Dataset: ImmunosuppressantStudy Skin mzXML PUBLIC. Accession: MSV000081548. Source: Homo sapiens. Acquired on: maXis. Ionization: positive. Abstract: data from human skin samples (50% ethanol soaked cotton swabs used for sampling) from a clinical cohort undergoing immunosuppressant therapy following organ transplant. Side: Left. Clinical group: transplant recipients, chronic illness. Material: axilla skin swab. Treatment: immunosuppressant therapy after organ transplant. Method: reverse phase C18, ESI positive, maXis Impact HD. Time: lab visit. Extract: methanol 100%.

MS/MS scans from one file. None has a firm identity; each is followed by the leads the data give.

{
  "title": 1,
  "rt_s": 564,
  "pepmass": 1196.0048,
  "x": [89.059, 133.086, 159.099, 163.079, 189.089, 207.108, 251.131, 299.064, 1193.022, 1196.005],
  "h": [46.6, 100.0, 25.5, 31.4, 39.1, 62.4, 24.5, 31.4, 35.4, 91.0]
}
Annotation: Low-mass fragments fit 89.059 C4H9O2+. No confident formula. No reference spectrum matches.

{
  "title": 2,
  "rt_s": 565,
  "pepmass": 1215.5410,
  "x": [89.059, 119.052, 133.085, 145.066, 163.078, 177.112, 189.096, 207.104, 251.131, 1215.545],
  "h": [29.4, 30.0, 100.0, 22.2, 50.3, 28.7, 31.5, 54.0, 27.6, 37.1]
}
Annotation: Low-mass fragments fit 89.059 C4H9O2+. No confident formula. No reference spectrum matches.

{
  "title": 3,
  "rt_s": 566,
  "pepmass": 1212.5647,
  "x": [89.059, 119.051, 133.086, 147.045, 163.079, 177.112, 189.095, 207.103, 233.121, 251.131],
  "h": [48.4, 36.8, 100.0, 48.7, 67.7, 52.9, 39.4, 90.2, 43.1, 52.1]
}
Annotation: Low-mass fragments fit 89.059 C4H9O2+. No confident formula. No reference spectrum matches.
